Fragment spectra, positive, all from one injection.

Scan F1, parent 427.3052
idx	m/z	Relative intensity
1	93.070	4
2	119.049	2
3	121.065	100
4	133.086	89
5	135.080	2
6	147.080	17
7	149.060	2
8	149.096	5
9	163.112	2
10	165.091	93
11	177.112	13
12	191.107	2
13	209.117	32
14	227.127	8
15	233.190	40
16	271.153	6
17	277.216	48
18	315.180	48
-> Fragment formulas: 315.180 C16H27O6+, 277.216 C18H29O2+, 233.190 C16H25O+, 209.117 C12H17O3+, 165.091 C10H13O2+, 121.065 C8H9O+. [M+H]+ of C24H42O6; best candidate, uncertain: CC(C)(C)CC(C)(C)c1ccc(OCCOCCOCCOCCOCCO)cc1. Estimated probability 0.69. Retention 906 s.
Ranked candidates for C24H42O6 [M+H]+: CC(C)(C)CC(C)(C)c1ccc(OCCOCCOCCOCCOCCO)cc1: 69%; CCCCCC(C)(C)c1ccc(OCCOCCOCCOCCOCCO)cc1: 4%; something else: 27%

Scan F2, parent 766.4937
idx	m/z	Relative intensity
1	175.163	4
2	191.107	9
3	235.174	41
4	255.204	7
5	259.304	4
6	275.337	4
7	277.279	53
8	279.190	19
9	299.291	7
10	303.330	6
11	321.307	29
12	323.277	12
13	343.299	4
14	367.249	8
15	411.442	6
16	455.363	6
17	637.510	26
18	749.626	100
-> The ion is C38H72NO14+. A better scan would help confirm this. Much of the strong signal is not assigned to this ion. Retention 907 s.

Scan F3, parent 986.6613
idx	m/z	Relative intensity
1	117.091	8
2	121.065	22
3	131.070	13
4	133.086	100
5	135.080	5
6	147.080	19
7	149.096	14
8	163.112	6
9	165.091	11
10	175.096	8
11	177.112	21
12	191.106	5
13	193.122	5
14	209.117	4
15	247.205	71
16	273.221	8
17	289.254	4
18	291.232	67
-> Fragment formulas: 291.232 C19H31O2+, 247.205 C17H27O+, 133.086 C6H13O3+, 121.065 C8H9O+. [M+NH4]+ of C49H92O18; best candidate, uncertain: CCCCCCCCCc1ccc(OCCOCCOCCOCCOCCOCCOCCOCCOCCOCCOCCOCCOCCOCCOCCOCCOCCO)cc1. Estimated probability 0.60. Retention 909 s.
Ranked candidates for C49H92O18 [M+NH4]+: CCCCCCCCCc1ccc(OCCOCCOCCOCCOCCOCCOCCOCCOCCOCCOCCOCCOCCOCCOCCOCCOCCO)cc1: 60%; something else: 40%

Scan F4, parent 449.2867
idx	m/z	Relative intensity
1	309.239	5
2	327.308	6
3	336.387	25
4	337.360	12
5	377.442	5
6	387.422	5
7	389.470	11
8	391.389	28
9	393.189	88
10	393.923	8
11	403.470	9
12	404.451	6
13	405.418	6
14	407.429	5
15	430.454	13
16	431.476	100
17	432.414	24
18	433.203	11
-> The ion is C24H42NaO6+. Another ion of the same compound would help confirm this. Retention 911 s.

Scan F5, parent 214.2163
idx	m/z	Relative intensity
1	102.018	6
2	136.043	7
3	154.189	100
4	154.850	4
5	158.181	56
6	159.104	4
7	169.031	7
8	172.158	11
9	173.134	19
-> Best ion formula, uncertain: C13H28NO+. Much of the strong signal is not assigned to this ion. Retention 912 s.

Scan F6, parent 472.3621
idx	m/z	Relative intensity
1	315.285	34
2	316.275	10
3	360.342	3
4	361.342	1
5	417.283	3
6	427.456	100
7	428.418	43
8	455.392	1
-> Best ion formula, uncertain: C26H50NO6+. A better scan would help confirm this. Much of the strong signal is not assigned to this ion. Retention 913 s.

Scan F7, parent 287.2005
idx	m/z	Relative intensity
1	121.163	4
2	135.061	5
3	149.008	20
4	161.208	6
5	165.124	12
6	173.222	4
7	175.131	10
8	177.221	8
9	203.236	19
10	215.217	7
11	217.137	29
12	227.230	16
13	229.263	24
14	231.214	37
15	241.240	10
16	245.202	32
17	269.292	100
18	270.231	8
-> Best ion formula, uncertain: C19H27O2+. A better scan would help confirm this. Much of the strong signal is not assigned to this ion. Retention 913 s.

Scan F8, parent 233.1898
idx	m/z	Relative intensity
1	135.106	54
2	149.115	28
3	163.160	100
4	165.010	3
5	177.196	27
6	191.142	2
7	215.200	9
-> The ion is C16H25O+. A better scan would help confirm this. Much of the strong signal is not assigned to this ion. Retention 914 s.

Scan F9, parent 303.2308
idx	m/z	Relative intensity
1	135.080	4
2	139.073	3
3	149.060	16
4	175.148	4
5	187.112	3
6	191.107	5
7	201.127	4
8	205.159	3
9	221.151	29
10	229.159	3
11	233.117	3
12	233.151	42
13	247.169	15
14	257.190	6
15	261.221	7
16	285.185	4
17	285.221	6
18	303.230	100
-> Neutral losses: H2O to 285.221, C2H2O to 261.221, C2H6O to 257.190, C4H8 to 247.169. Assigned ions: 247.169 C16H23O2+, 149.060 C9H9O2+. Ion C20H31O2+, likely [M+H]+ of C20H30O2; structure open. Retention 918 s.

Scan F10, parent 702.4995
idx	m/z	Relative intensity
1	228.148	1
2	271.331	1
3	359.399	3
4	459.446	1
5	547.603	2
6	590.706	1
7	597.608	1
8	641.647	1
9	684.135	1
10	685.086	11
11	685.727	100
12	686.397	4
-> The ion is C34H72NO13+. A better scan would help confirm this. Much of the strong signal is not assigned to this ion. Retention 921 s.

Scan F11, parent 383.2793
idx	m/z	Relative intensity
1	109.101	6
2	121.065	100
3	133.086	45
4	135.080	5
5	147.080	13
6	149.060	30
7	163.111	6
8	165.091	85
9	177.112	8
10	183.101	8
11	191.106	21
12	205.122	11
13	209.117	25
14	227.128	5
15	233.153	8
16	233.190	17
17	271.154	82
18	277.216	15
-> Peaks explained: 271.154 C14H23O5+, 165.091 C10H13O2+, 149.060 C9H9O2+, 121.065 C8H9O+. Likely Triton X-45(n=4), CC(C)(C)CC(C)(C)c1ccc(OCCOCCOCCOCCO)cc1 (C22H38O5, [M+H]+). Estimated probability 0.75. Retention 921 s.
Ranked candidates for C22H38O5 [M+H]+: Triton X-45(n=4), CC(C)(C)CC(C)(C)c1ccc(OCCOCCOCCOCCO)cc1: 75%; something else: 25%

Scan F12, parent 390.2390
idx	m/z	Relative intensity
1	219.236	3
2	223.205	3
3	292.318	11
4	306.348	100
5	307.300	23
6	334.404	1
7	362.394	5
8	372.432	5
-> The ion is C21H32N3O4+. A better scan would help confirm this. Much of the strong signal is not assigned to this ion. Retention 922 s.

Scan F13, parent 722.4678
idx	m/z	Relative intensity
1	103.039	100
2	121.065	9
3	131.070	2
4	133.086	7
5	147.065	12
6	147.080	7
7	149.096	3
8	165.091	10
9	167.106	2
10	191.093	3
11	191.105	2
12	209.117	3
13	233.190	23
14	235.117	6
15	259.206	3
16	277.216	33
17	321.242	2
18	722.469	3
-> Fragments: 277.216 C18H29O2+, 233.190 C16H25O+, 103.039 C4H7O3+. [M+NH4]+ of C36H64O13; best candidate, uncertain: CC(C)(C)CC(C)(C)c1ccc(OCCOCCOCCOCCOCCOCCOCCOCCOCCOCCOCC(=O)O)cc1. Estimated probability 0.54. Retention 922 s.
Ranked candidates for C36H64O13 [M+NH4]+: CC(C)(C)CC(C)(C)c1ccc(OCCOCCOCCOCCOCCOCCOCCOCCOCCOCCOCC(=O)O)cc1: 54%; CCCCCCCCc1ccc(OCCOCCOCCOCCOCCOCCOCCOCCOCCOCCOCC(=O)O)cc1: 14%; something else: 32%

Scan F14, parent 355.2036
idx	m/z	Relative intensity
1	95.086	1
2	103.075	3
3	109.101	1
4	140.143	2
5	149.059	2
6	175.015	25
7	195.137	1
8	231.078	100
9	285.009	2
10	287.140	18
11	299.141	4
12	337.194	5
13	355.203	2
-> Neutral losses: C5H8 to 287.140. Main product ions: 231.078 C10H16O4P+, 175.015 C6H8O4P+. Best ion formula, uncertain: C19H32O4P+. Estimated probability 0.61. Retention 924 s.

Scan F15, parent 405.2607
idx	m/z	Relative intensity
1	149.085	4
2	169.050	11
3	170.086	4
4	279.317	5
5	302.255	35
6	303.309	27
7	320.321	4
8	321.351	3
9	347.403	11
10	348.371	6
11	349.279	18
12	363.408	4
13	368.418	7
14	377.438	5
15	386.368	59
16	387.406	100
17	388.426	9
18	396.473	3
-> The ion is C22H38NaO5+. Another ion of the same compound would help confirm this. Retention 927 s.

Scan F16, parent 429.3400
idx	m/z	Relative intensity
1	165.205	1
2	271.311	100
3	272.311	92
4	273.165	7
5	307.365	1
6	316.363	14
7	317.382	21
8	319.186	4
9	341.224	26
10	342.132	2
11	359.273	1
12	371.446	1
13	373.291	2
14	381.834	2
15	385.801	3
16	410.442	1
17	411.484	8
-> Best ion formula, uncertain: C24H46NO5+. What was isolated is the M+1 isotope of that ion. Retention 928 s.

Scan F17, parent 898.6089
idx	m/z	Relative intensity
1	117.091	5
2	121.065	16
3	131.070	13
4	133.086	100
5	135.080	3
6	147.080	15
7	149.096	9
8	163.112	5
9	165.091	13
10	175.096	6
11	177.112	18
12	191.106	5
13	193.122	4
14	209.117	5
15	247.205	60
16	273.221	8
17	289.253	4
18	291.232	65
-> Main product ions: 291.232 C19H31O2+, 133.086 C6H13O3+. [M+NH4]+ of C45H84O16; a weak lead is CCCCCCCCCc1ccc(OCCOCCOCCOCCOCCOCCOCCOCCOCCOCCOCCOCCOCCOCCOCCO)cc1 or something close to it. Estimated probability 0.52. Retention 930 s.
Ranked candidates for C45H84O16 [M+NH4]+: CCCCCCCCCc1ccc(OCCOCCOCCOCCOCCOCCOCCOCCOCCOCCOCCOCCOCCOCCOCCO)cc1: 25%; CCCCCC(C)(CC)c1ccc(OCCOCCOCCOCCOCCOCCOCCOCCOCCOCCOCCOCCOCCOCCOCCO)cc1: 4%; something else: 71%

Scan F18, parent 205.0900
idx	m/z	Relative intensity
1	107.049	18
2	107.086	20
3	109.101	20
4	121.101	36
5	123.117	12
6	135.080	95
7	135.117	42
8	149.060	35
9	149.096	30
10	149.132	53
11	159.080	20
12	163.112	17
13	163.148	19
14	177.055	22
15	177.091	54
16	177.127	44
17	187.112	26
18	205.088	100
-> Fragments with one fitting formula: 123.117 C9H15+, 109.101 C8H13+. Formula: undetermined. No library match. Retention 931 s.

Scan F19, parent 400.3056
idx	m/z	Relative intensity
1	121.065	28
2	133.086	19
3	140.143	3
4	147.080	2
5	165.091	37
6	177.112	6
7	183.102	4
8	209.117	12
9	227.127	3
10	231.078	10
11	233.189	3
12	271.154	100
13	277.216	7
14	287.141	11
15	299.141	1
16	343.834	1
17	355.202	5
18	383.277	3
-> Main product ions: 271.154 C14H23O5+, 165.091 C10H13O2+. Likely Triton X-45(n=4), CC(C)(C)CC(C)(C)c1ccc(OCCOCCOCCOCCO)cc1 (C22H38O5, [M+NH4]+). Estimated probability 0.73. Retention 935 s.
Ranked candidates for C22H38O5 [M+NH4]+: Triton X-45(n=4), CC(C)(C)CC(C)(C)c1ccc(OCCOCCOCCOCCO)cc1: 73%; CCCCCC(C)(C)c1ccc(OCCOCCOCCOCCO)cc1: 4%; something else: 23%

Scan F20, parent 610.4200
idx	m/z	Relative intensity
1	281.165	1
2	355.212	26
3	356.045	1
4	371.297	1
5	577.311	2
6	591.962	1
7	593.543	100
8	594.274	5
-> Reads as siloxane background ion. A better scan would help confirm this. Estimated probability 0.92. Retention 937 s.

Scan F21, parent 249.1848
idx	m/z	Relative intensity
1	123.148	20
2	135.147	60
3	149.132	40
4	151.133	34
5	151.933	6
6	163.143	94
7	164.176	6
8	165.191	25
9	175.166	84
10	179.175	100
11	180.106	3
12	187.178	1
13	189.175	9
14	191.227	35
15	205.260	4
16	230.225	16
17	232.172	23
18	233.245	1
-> The ion is C16H25O2+. A better scan would help confirm this. Much of the strong signal is not assigned to this ion. Retention 943 s.

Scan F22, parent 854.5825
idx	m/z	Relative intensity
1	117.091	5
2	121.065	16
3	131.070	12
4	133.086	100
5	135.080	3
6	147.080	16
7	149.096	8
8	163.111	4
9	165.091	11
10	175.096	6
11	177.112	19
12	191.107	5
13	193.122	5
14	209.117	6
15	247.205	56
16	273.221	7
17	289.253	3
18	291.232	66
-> Fragments: 291.232 C19H31O2+, 133.086 C6H13O3+. [M+NH4]+ of C43H80O15; a weak lead is CCCCCCCCCc1ccc(OCCOCCOCCOCCOCCOCCOCCOCCOCCOCCOCCOCCOCCOCCO)cc1 or something close to it. Estimated probability 0.52. Retention 943 s.
Ranked candidates for C43H80O15 [M+NH4]+: CCCCCCCCCc1ccc(OCCOCCOCCOCCOCCOCCOCCOCCOCCOCCOCCOCCOCCOCCO)cc1: 23%; CCC(C)CCC(CC)c1ccc(OCCOCCOCCOCCOCCOCCOCCOCCOCCOCCOCCOCCOCCOCCO)cc1: 4%; CCCCCCC(C)(C)c1ccc(OCCOCCOCCOCCOCCOCCOCCOCCOCCOCCOCCOCCOCCOCCO)cc1: 3%; something else: 70%

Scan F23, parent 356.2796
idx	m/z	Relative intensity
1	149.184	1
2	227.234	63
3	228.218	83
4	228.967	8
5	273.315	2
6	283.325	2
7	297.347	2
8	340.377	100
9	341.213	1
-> Best ion formula, uncertain: C20H38NO4+. A better scan would help confirm this. Much of the strong signal is not assigned to this ion. Retention 945 s.

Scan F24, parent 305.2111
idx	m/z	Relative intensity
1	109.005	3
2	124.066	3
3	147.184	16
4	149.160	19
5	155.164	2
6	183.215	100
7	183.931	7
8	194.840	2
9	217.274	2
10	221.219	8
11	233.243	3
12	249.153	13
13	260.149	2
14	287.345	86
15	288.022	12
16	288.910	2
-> The ion is C19H29O3+. A better scan would help confirm this. Much of the strong signal is not assigned to this ion. Retention 947 s.

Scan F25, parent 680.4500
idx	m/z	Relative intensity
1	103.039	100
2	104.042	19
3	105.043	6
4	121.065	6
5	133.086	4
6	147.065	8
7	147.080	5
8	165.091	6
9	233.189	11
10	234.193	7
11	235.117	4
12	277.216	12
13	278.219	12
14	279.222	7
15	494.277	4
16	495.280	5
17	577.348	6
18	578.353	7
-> Best ion formula, uncertain: C34H64NO12+. What was isolated is the M+2 isotope of that ion. Estimated probability 0.57. Retention 947 s.

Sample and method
Sample origin: Homo sapiens
Acquired on: LTQ Orbitrap Velos
Study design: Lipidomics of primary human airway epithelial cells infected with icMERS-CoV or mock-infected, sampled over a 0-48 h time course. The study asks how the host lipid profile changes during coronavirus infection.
This injection: treatment: mock infection; time: 12 h; material: primary human airway epithelial cells; method: lipidomics LC-MS/MS positive mode, HSS T3 column, LTQ Orbitrap Velos
Title: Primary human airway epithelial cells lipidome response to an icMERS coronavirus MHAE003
